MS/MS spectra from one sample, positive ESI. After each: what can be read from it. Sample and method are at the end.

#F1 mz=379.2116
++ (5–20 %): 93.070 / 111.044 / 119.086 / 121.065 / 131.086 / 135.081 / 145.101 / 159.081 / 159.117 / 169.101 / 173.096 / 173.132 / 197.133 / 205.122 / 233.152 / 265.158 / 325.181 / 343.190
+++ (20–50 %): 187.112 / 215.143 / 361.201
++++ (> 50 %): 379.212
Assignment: Likely 6-beta-Hydroxycortisol, CC12CCC(=O)C=C1C(O)CC1C2C(O)CC2(C)C1CCC2(O)C(=O)CO or a close isomer (C21H30O6, [M+H]+). Confidence 0.80. Energy setting: 27.5.
Annotated peaks: 93.070 C7H9+ | 111.044 C6H7O2+ | 119.086 C9H11+ | 121.065 C8H9O+ | 131.086 C10H11+ | 135.081 C9H11O+ | 145.101 C11H13+ | 159.081 C11H11O+ | 159.117 C12H15+ | 169.101 C13H13+ | 173.096 C12H13O+ | 173.132 C13H17+ | 187.112 C13H15O+ | 197.133 C15H17+ | 205.122 C13H17O2+ | 215.143 C15H19O+ | 265.158 C19H21O+ | 325.181 C21H25O3+ (loss of 3 H2O) | 361.201 C21H29O5+ (loss of H2O) | 379.212 C21H31O6+ (precursor)
Ranked candidates for C21H30O6 [M+H]+: 6-beta-Hydroxycortisol, CC12CCC(=O)C=C1C(O)CC1C2C(O)CC2(C)C1CCC2(O)C(=O)CO 0.44 | CC12CC(=O)C(=O)CC1CCC1C2C(O)CC2(C)C1CCC2(O)C(=O)CO 0.13 | CC12CC(O)C3C(CCC4=CC(=O)CC(O)(O)C43C)C1CCC2C(=O)CO 0.07 | CC12CC(O)(O)C(=O)C=C1CCC1C2C(O)CC2(C)C(C(=O)CO)CCC12 0.07 | CC12CCC(=O)C=C1CC(O)C1C2C(O)CC2(C)C1CCC2(O)C(=O)CO 0.06 | other 0.23

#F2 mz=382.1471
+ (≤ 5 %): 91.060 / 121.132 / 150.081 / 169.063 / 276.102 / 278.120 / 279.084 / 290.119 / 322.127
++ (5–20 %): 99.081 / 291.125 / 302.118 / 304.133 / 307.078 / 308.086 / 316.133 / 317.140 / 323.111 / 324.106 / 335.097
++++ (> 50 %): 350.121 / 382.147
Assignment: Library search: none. Formula: undetermined. Mass differences fit CH4O to 350.121. Low-mass fragments fit 99.081 C6H11O+. Energy setting: 27.5.

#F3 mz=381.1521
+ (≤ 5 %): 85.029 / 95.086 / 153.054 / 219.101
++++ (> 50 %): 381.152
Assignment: Best ion formula, uncertain: C17H26NaO8+. Confidence 0.51. Energy setting: 27.5.
Annotated peaks: 85.029 C4H5O2+ | 95.086 C7H11+ | 153.054 C8H9O3+ | 219.101 C13H15O3+ | 381.152 C17H26NaO8+ (precursor)
Ranked candidates for C17H26O8 [M+Na]+: Cc1c(O)c(C)c(C(C)C)c(OC2OC(CO)C(O)C(O)C2O)c1O 0.28 | other 0.72

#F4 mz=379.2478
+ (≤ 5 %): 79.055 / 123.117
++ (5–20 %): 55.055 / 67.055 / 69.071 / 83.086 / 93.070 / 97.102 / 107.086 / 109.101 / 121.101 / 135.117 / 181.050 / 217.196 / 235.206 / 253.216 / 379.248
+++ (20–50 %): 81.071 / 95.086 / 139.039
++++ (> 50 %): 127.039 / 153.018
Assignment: C22H35O5+; most likely C22H34O5 as [M+H]+. No structure assigned. Confidence 0.85. Energy setting: 27.5.
Annotated peaks: 55.055 C4H7+ | 67.055 C5H7+ | 69.071 C5H9+ | 79.055 C6H7+ | 81.071 C6H9+ | 83.086 C6H11+ | 93.070 C7H9+ | 95.086 C7H11+ | 97.102 C7H13+ | 107.086 C8H11+ | 109.101 C8H13+ | 121.101 C9H13+ | 123.117 C9H15+ | 127.039 C6H7O3+ | 135.117 C10H15+ | 139.039 C7H7O3+ | 153.018 C7H5O4+ | 181.050 C9H9O4+ | 217.196 C16H25+ | 235.206 C16H27O+ | 253.216 C16H29O2+ | 379.248 C22H35O5+ (precursor)

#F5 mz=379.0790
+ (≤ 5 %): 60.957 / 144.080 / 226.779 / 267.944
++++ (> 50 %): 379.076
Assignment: Likely inorganic or metal-containing ion. Confidence 0.65. Energy setting: 27.5.

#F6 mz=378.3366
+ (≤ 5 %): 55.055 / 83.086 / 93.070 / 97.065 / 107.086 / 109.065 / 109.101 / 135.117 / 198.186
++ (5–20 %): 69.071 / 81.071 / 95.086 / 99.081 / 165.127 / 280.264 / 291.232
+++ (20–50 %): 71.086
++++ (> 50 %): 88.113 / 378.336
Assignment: C24H44NO2+; most likely C24H43NO2 as [M+H]+. No structure assigned. Confidence 0.84. Energy setting: 27.5.
Annotated peaks: 69.071 C5H9+ | 71.086 C5H11+ | 81.071 C6H9+ | 88.113 C5H14N+ | 95.086 C7H11+ | 99.081 C6H11O+ | 165.127 C11H17O+ | 280.264 C18H34NO+ (loss of C6H10O) | 291.232 C19H31O2+ (loss of C5H13N) | 378.336 C24H44NO2+ (precursor)

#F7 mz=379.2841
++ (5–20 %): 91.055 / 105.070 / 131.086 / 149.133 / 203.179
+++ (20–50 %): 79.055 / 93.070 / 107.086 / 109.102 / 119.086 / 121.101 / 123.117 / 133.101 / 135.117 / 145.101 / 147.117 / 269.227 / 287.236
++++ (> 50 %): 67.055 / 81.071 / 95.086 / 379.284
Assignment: Tentatively the lipid MG 20:4 (C23H38O4, [M+H]+). Confidence 0.54. Energy setting: 27.5.
Annotated peaks: 67.055 C5H7+ | 79.055 C6H7+ | 81.071 C6H9+ | 91.055 C7H7+ | 93.070 C7H9+ | 95.086 C7H11+ | 105.070 C8H9+ | 107.086 C8H11+ | 109.102 C8H13+ | 119.086 C9H11+ | 121.101 C9H13+ | 123.117 C9H15+ | 131.086 C10H11+ | 133.101 C10H13+ | 135.117 C10H15+ | 145.101 C11H13+ | 147.117 C11H15+ | 149.133 C11H17+ | 203.179 C15H23+ | 269.227 C20H29+ | 379.284 C23H39O4+ (precursor)

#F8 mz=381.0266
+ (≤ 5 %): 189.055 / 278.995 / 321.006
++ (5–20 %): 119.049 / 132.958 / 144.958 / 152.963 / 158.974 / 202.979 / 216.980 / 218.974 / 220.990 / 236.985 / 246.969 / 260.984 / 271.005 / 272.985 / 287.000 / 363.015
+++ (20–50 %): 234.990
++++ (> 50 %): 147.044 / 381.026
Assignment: Likely metal adduct ion. Confidence 0.57. Energy setting: 27.5.

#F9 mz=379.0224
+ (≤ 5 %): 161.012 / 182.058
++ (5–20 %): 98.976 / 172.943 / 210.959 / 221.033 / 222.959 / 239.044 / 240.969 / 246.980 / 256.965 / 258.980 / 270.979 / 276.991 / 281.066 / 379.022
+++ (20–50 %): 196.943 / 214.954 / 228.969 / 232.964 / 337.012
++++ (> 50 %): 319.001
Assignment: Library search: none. Formula: undetermined. Mass differences fit C2H2O to 337.012, C2H4O2 to 319.001, C5H8O4 to 246.980, C6H10O4 to 232.964. Energy setting: 27.5.

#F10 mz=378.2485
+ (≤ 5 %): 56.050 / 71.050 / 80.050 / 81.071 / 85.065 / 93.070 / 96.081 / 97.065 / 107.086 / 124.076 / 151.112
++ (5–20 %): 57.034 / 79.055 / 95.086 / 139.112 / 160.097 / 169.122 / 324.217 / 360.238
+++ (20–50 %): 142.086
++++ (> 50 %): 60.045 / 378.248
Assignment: Best ion formula, uncertain: C18H36NO7+. Confidence 0.83. Energy setting: 27.5.
Annotated peaks: 56.050 C3H6N+ | 57.034 C3H5O+ | 60.045 C2H6NO+ | 71.050 C4H7O+ | 79.055 C6H7+ | 80.050 C5H6N+ | 81.071 C6H9+ | 85.065 C5H9O+ | 93.070 C7H9+ | 95.086 C7H11+ | 96.081 C6H10N+ | 97.065 C6H9O+ | 107.086 C8H11+ | 124.076 C7H10NO+ | 139.112 C9H15O+ | 142.086 C7H12NO2+ | 151.112 C10H15O+ | 160.097 C7H14NO3+ | 169.122 C10H17O2+ | 324.217 C18H30NO4+ (loss of 3 H2O) | 360.238 C18H34NO6+ (loss of H2O) | 378.248 C18H36NO7+ (precursor)

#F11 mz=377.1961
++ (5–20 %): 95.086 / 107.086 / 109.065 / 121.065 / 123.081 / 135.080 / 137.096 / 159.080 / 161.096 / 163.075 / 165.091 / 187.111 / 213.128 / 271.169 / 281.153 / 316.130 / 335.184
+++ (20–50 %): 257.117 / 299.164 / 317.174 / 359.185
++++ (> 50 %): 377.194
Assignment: C21H29O6+; most likely C21H28O6 as [M+H]+. No structure assigned. Confidence 0.84. Energy setting: 27.5.
Annotated peaks: 95.086 C7H11+ | 107.086 C8H11+ | 109.065 C7H9O+ | 121.065 C8H9O+ | 123.081 C8H11O+ | 135.080 C9H11O+ | 137.096 C9H13O+ | 159.080 C11H11O+ | 161.096 C11H13O+ | 163.075 C10H11O2+ | 165.091 C10H13O2+ | 187.111 C13H15O+ | 213.128 C15H17O+ | 257.117 C16H17O3+ | 271.169 C18H23O2+ | 281.153 C19H21O2+ (loss of C2H8O4) | 299.164 C19H23O3+ (loss of C2H6O3) | 359.185 C21H27O5+ (loss of H2O) | 377.194 C21H29O6+ (precursor)
Ranked candidates for C21H28O6 [M+H]+: picrasin B, COC1=C(C)C2CC(=O)OC3CC4C(C)CC(O)C(=O)C4(C)C(C1=O)C32C 0.17 | other 0.83

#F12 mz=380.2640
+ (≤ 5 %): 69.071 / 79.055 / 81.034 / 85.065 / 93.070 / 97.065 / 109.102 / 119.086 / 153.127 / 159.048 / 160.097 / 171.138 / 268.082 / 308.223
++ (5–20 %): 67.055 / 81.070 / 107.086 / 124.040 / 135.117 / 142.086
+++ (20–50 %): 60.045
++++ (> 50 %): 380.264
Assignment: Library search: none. Formula: undetermined. Low-mass fragments fit 171.138 C10H19O2+, 160.097 C7H14NO3+, 153.127 C10H17O+, 142.086 C7H12NO2+, 135.117 C10H15+, 124.040 C6H6NO2+, 119.086 C9H11+, 109.102 C8H13+, 107.086 C8H11+, 97.065 C6H9O+, 93.070 C7H9+, 81.070 C6H9+. Energy setting: 27.5.

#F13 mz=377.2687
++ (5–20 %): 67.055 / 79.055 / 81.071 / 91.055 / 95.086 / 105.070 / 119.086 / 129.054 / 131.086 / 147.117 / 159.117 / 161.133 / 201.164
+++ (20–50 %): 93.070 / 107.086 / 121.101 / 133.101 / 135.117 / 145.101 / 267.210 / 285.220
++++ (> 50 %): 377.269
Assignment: Composition C23H37O4+; not identified further. Confidence 1.00. Energy setting: 27.5.
Annotated peaks: 67.055 C5H7+ | 79.055 C6H7+ | 81.071 C6H9+ | 91.055 C7H7+ | 93.070 C7H9+ | 95.086 C7H11+ | 105.070 C8H9+ | 107.086 C8H11+ | 119.086 C9H11+ | 121.101 C9H13+ | 129.054 C6H9O3+ | 131.086 C10H11+ | 133.101 C10H13+ | 135.117 C10H15+ | 145.101 C11H13+ | 147.117 C11H15+ | 159.117 C12H15+ | 161.133 C12H17+ | 201.164 C15H21+ | 267.210 C20H27+ | 377.269 C23H37O4+ (precursor)

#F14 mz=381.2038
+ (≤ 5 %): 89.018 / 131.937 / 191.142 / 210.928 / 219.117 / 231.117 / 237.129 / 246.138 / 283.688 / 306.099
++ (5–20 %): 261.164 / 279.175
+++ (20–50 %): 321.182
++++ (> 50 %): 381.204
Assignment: C22H30NaO4+; most likely C22H30O4 as [M+Na]+. No structure assigned. Energy setting: 27.5.

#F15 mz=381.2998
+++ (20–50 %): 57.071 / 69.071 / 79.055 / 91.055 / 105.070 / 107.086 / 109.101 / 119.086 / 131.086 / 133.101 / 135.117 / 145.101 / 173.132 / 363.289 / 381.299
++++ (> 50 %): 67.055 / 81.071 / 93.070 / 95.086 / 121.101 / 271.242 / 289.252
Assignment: C23H41O4+; most likely C23H40O4 as [M+H]+. No structure assigned. Confidence 0.97. Energy setting: 27.5.
Annotated peaks: 57.071 C4H9+ | 67.055 C5H7+ | 69.071 C5H9+ | 79.055 C6H7+ | 81.071 C6H9+ | 91.055 C7H7+ | 93.070 C7H9+ | 95.086 C7H11+ | 105.070 C8H9+ | 107.086 C8H11+ | 109.101 C8H13+ | 119.086 C9H11+ | 121.101 C9H13+ | 131.086 C10H11+ | 133.101 C10H13+ | 135.117 C10H15+ | 145.101 C11H13+ | 173.132 C13H17+ | 271.242 C20H31+ | 289.252 C20H33O+ (loss of C3H8O3) | 363.289 C23H39O3+ (loss of H2O) | 381.299 C23H41O4+ (precursor)

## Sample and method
Organism listed for the study: Taxus wallichiana var. chinensis
Mass spectrometer: Q Exactive
Data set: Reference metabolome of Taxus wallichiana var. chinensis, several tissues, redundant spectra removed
